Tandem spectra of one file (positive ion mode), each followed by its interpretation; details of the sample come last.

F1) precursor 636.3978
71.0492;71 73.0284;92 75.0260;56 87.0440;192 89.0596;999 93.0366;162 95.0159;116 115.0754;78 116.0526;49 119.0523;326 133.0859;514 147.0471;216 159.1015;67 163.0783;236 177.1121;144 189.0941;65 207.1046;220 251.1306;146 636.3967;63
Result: By mass alone: 159.1015 C8H15O3+, 133.0859 C6H13O3+, 115.0754 C6H11O2+, 89.0596 C4H9O2+, 87.0440 C4H7O2+, 73.0284 C3H5O2+, 71.0492 C4H7O+. RT 4.1 min.

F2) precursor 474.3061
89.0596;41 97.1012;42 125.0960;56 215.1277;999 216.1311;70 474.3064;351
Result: Best ion formula, uncertain: C24H44NO8+. RT 4.2 min.
Annotated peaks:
- m/z 89.0596 C4H9O2+
- m/z 97.1012 C7H13+
- m/z 125.0960 C8H13O+
- m/z 215.1277 C11H19O4+
- m/z 474.3064 C24H44NO8+ (precursor)

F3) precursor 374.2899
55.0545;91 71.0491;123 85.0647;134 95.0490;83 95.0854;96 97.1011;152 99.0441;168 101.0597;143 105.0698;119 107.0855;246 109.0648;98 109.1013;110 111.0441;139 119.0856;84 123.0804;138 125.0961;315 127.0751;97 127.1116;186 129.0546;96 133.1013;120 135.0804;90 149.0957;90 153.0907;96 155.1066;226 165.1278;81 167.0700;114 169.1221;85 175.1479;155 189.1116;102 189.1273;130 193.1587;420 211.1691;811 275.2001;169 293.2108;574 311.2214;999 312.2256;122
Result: Composition C20H40NO5+; not identified further. A better scan would help confirm this. RT 4.2 min.
Annotated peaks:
- m/z 55.0545 C4H7+
- m/z 71.0491 C4H7O+
- m/z 85.0647 C5H9O+
- m/z 95.0490 C6H7O+
- m/z 95.0854 C7H11+
- m/z 97.1011 C7H13+
- m/z 99.0441 C5H7O2+
- m/z 101.0597 C5H9O2+
- m/z 105.0698 C8H9+
- m/z 107.0855 C8H11+
- m/z 109.0648 C7H9O+
- m/z 109.1013 C8H13+
- m/z 111.0441 C6H7O2+
- m/z 119.0856 C9H11+
- m/z 123.0804 C8H11O+
- m/z 125.0961 C8H13O+
- m/z 127.0751 C7H11O2+
- m/z 127.1116 C8H15O+
- m/z 129.0546 C6H9O3+
- m/z 133.1013 C10H13+
- m/z 135.0804 C9H11O+
- m/z 149.0957 C10H13O+
- m/z 153.0907 C9H13O2+
- m/z 155.1066 C9H15O2+
- m/z 165.1278 C11H17O+
- m/z 167.0700 C9H11O3+
- m/z 169.1221 C10H17O2+
- m/z 175.1479 C13H19+
- m/z 189.1116 C9H17O4+
- m/z 189.1273 C13H17O+
- m/z 193.1587 C13H21O+
- m/z 211.1691 C13H23O2+
- m/z 275.2001 C18H27O2+
- m/z 293.2108 C18H29O3+
- m/z 311.2214 C18H31O4+

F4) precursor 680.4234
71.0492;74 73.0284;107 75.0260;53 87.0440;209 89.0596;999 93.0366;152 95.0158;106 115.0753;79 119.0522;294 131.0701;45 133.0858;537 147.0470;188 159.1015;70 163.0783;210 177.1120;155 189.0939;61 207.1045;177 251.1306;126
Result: By mass alone: 159.1015 C8H15O3+, 133.0858 C6H13O3+, 115.0753 C6H11O2+, 89.0596 C4H9O2+, 87.0440 C4H7O2+, 73.0284 C3H5O2+, 71.0492 C4H7O+. RT 4.2 min.

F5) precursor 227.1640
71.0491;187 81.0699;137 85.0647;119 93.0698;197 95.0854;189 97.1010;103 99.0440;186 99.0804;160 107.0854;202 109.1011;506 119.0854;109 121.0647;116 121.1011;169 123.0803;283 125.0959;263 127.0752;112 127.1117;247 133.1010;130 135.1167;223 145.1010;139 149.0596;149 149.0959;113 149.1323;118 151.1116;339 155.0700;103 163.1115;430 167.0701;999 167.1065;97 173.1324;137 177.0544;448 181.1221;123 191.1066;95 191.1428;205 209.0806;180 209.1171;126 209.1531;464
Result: Likely formula C13H22O3 ([M+H]+, ion C13H23O3+). RT 4.2 min.
Annotated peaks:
- m/z 71.0491 C4H7O+
- m/z 81.0699 C6H9+
- m/z 85.0647 C5H9O+
- m/z 93.0698 C7H9+
- m/z 95.0854 C7H11+
- m/z 97.1010 C7H13+
- m/z 99.0440 C5H7O2+
- m/z 99.0804 C6H11O+
- m/z 107.0854 C8H11+
- m/z 109.1011 C8H13+
- m/z 119.0854 C9H11+
- m/z 121.0647 C8H9O+
- m/z 121.1011 C9H13+
- m/z 123.0803 C8H11O+
- m/z 125.0959 C8H13O+
- m/z 127.0752 C7H11O2+
- m/z 127.1117 C8H15O+
- m/z 133.1010 C10H13+
- m/z 135.1167 C10H15+
- m/z 145.1010 C11H13+
- m/z 149.0959 C10H13O+
- m/z 149.1323 C11H17+
- m/z 151.1116 C10H15O+
- m/z 155.0700 C8H11O3+
- m/z 163.1115 C11H15O+
- m/z 167.1065 C10H15O2+
- m/z 173.1324 C13H17+
- m/z 181.1221 C11H17O2+
- m/z 191.1428 C13H19O+
- m/z 209.1531 C13H21O2+

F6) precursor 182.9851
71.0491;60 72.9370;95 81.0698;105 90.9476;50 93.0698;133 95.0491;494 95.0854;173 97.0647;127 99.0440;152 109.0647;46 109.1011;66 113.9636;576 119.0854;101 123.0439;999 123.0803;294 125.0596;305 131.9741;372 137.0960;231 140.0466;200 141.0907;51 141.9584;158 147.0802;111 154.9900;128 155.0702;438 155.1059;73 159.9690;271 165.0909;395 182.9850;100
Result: Reads as iron adduct ion (FeC5H7N2O2+). A better scan would help confirm this. RT 4.2 min.

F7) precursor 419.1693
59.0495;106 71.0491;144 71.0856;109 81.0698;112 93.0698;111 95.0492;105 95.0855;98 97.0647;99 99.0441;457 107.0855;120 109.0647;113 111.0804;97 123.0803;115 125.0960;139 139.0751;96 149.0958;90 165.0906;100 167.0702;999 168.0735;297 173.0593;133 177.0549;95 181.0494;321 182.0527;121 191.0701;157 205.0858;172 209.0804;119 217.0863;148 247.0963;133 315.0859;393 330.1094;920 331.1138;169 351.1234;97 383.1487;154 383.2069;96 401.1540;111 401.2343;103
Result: Tentatively syringaresinol, COc1cc(C2OCC3C(c4cc(OC)c(O)c(OC)c4)OCC23)cc(OC)c1O (C22H26O8, [M+H]+). RT 4.2 min.
Possible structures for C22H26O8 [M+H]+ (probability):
- syringaresinol, COc1cc(C2OCC3C(c4cc(OC)c(O)c(OC)c4)OCC23)cc(OC)c1O 0.60
- COc1cc(O)cc(OC)c1C1OCC2C(c3c(OC)cc(O)cc3OC)OCC12 0.03
- not listed 0.37
Annotated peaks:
- m/z 59.0495 C3H7O+
- m/z 71.0491 C4H7O+
- m/z 71.0856 C5H11+
- m/z 81.0698 C6H9+
- m/z 93.0698 C7H9+
- m/z 95.0492 C6H7O+
- m/z 95.0855 C7H11+
- m/z 97.0647 C6H9O+
- m/z 99.0441 C5H7O2+
- m/z 107.0855 C8H11+
- m/z 109.0647 C7H9O+
- m/z 111.0804 C7H11O+
- m/z 123.0803 C8H11O+
- m/z 125.0960 C8H13O+
- m/z 139.0751 C8H11O2+
- m/z 149.0958 C10H13O+
- m/z 165.0906 C10H13O2+
- m/z 167.0702 C9H11O3+
- m/z 173.0593 C11H9O2+
- m/z 177.0549 C10H9O3+
- m/z 181.0494 C9H9O4+
- m/z 191.0701 C11H11O3+
- m/z 205.0858 C12H13O3+
- m/z 209.0804 C11H13O4+
- m/z 217.0863 C13H13O3+
- m/z 247.0963 C14H15O4+
- m/z 315.0859 C17H15O6+
- m/z 330.1094 C18H18O6+•
- m/z 351.1234 C21H19O5+
- m/z 383.1487 C22H23O6+

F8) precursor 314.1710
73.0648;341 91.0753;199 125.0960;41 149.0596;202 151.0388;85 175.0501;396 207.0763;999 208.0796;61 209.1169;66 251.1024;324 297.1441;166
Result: Likely formula C14H20N2O5 ([M+NH4]+, ion C14H24N3O5+). Much of the strong signal is not assigned to this ion. RT 4.2 min.

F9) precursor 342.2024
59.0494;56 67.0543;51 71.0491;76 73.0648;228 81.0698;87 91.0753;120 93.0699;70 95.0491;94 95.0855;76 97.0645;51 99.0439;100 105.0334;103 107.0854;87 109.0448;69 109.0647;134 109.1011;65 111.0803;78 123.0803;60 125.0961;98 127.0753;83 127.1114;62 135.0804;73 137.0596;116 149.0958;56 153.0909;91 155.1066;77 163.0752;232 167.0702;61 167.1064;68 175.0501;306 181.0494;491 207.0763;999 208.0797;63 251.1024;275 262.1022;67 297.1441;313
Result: Best ion formula, uncertain: C16H28N3O5+. This spectrum alone may not be enough to confirm it. RT 4.2 min.
Annotated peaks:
- m/z 59.0494 C3H7O+
- m/z 67.0543 C5H7+
- m/z 71.0491 C4H7O+
- m/z 73.0648 C4H9O+
- m/z 81.0698 C6H9+
- m/z 91.0753 C4H11O2+
- m/z 93.0699 C7H9+
- m/z 95.0491 C6H7O+
- m/z 95.0855 C7H11+
- m/z 97.0645 C6H9O+
- m/z 99.0439 C5H7O2+
- m/z 105.0334 C7H5O+
- m/z 107.0854 C8H11+
- m/z 109.0647 C7H9O+
- m/z 109.1011 C8H13+
- m/z 111.0803 C7H11O+
- m/z 123.0803 C8H11O+
- m/z 125.0961 C8H13O+
- m/z 127.0753 C7H11O2+
- m/z 127.1114 C8H15O+
- m/z 135.0804 C9H11O+
- m/z 137.0596 C8H9O2+
- m/z 149.0958 C10H13O+
- m/z 153.0909 C9H13O2+
- m/z 155.1066 C9H15O2+
- m/z 163.0752 C10H11O2+
- m/z 167.0702 C9H11O3+
- m/z 167.1064 C10H15O2+
- m/z 175.0501 C9H7N2O2+
- m/z 181.0494 C9H9O4+
- m/z 297.1441 C14H21N2O5+

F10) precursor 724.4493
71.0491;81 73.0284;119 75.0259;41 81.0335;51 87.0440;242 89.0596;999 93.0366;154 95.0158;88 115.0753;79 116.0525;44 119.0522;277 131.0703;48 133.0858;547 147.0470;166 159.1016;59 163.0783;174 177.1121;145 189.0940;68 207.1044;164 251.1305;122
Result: By mass alone: 159.1016 C8H15O3+, 133.0858 C6H13O3+, 115.0753 C6H11O2+, 89.0596 C4H9O2+, 87.0440 C4H7O2+, 81.0335 C5H5O+, 73.0284 C3H5O2+, 71.0491 C4H7O+. RT 4.2 min.

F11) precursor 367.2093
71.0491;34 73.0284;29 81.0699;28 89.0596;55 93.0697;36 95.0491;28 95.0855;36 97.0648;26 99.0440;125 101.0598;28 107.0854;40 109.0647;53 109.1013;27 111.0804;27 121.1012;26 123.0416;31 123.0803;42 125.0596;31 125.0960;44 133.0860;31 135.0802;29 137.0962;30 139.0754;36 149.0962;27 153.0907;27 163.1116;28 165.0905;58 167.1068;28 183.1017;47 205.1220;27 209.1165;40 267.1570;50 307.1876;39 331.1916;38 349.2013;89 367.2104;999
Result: Best ion formula, uncertain: C18H32NaO6+. A better scan would help confirm this. RT 4.3 min.
Annotated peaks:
- m/z 71.0491 C4H7O+
- m/z 73.0284 C3H5O2+
- m/z 81.0699 C6H9+
- m/z 89.0596 C4H9O2+
- m/z 93.0697 C7H9+
- m/z 95.0491 C6H7O+
- m/z 95.0855 C7H11+
- m/z 97.0648 C6H9O+
- m/z 99.0440 C5H7O2+
- m/z 101.0598 C5H9O2+
- m/z 107.0854 C8H11+
- m/z 109.0647 C7H9O+
- m/z 109.1013 C8H13+
- m/z 111.0804 C7H11O+
- m/z 121.1012 C9H13+
- m/z 123.0416 C5H8NaO2+
- m/z 123.0803 C8H11O+
- m/z 125.0596 C7H9O2+
- m/z 125.0960 C8H13O+
- m/z 133.0860 C6H13O3+
- m/z 135.0802 C9H11O+
- m/z 137.0962 C9H13O+
- m/z 139.0754 C8H11O2+
- m/z 149.0962 C10H13O+
- m/z 153.0907 C9H13O2+
- m/z 163.1116 C11H15O+
- m/z 165.0905 C10H13O2+
- m/z 167.1068 C10H15O2+
- m/z 183.1017 C10H15O3+
- m/z 209.1165 C12H17O3+
- m/z 267.1570 C13H24NaO4+
- m/z 307.1876 C16H28NaO4+
- m/z 367.2104 C18H32NaO6+ (precursor)

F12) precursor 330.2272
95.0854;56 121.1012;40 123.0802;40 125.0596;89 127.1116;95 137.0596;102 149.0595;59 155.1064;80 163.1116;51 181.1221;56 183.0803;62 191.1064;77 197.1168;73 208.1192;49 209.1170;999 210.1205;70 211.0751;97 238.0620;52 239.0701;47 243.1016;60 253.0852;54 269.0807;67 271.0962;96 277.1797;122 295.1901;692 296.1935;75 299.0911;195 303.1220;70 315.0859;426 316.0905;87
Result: Likely formula C17H28O5 ([M+NH4]+, ion C17H32NO5+). Much of the strong signal is not assigned to this ion. RT 4.3 min.

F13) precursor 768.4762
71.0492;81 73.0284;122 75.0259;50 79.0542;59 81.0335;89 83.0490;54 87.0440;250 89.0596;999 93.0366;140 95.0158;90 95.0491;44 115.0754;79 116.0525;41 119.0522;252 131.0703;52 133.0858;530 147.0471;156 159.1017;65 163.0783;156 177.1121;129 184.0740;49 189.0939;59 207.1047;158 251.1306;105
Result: By mass alone: 159.1017 C8H15O3+, 133.0858 C6H13O3+, 131.0703 C6H11O3+, 115.0754 C6H11O2+, 89.0596 C4H9O2+, 87.0440 C4H7O2+, 83.0490 C5H7O+, 81.0335 C5H5O+, 79.0542 C6H7+, 73.0284 C3H5O2+, 71.0492 C4H7O+. RT 4.3 min.

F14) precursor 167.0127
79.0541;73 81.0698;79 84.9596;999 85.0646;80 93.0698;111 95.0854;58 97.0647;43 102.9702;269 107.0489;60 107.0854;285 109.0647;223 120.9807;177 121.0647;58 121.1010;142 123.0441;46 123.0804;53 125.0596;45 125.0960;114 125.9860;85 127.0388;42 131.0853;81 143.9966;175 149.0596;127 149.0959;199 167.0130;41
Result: Likely inorganic or metal-containing ion. A better scan would help confirm this. RT 4.3 min.

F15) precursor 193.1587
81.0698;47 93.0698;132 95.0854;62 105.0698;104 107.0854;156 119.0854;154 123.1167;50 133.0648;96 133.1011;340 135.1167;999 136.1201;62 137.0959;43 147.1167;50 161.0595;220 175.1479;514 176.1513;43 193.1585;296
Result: Likely formula C13H20O ([M+H]+, ion C13H21O+). RT 4.3 min.
Possible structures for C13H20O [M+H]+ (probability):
- Ionone, CC(=O)C=CC1C(C)=CCCC1(C)C 0.05
- 1-(3-methyl-6-prop-1-en-2-ylcyclohex-2-en-1-yl)propan-2-one, C=C(C)C1CCC(C)=CC1CC(C)=O 0.05
- pseudoionone, CC(=O)C=CC=C(C)CCC=C(C)C 0.04
- not listed 0.86
Annotated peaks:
- m/z 81.0698 C6H9+
- m/z 93.0698 C7H9+
- m/z 95.0854 C7H11+
- m/z 105.0698 C8H9+
- m/z 107.0854 C8H11+
- m/z 119.0854 C9H11+
- m/z 123.1167 C9H15+
- m/z 133.1011 C10H13+
- m/z 135.1167 C10H15+
- m/z 137.0959 C9H13O+
- m/z 147.1167 C11H15+
- m/z 175.1479 C13H19+
- m/z 193.1585 C13H21O+ (precursor)

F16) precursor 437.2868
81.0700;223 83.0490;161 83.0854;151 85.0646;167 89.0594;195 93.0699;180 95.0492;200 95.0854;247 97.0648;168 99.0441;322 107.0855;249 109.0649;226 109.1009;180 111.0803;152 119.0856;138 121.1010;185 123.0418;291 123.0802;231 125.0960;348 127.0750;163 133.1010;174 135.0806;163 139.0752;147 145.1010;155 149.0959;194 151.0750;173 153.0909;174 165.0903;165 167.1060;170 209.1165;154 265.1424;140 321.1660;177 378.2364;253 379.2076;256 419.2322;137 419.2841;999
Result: By mass alone: 153.0909 C9H13O2+, 149.0959 C10H13O+, 145.1010 C11H13+, 139.0752 C8H11O2+, 135.0806 C9H11O+, 133.1010 C10H13+, 127.0750 C7H11O2+, 125.0960 C8H13O+, 123.0802 C8H11O+, 121.1010 C9H13+, 119.0856 C9H11+, 111.0803 C7H11O+, 109.1009 C8H13+, 109.0649 C7H9O+, 107.0855 C8H11+, 99.0441 C5H7O2+, 97.0648 C6H9O+, 95.0854 C7H11+, 95.0492 C6H7O+, 93.0699 C7H9+, 89.0594 C4H9O2+, 85.0646 C5H9O+, 83.0854 C6H11+, 83.0490 C5H7O+, 81.0700 C6H9+. RT 4.3 min.

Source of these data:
Source given for the study: built environment
Mass spectrometer: Q Exactive
This injection: method: C18 positive ESI Q Exactive Plus; setting: teaching building; material: wood surface swab; surface location: couch_Rarmrest; extract: 50% ethanol
Data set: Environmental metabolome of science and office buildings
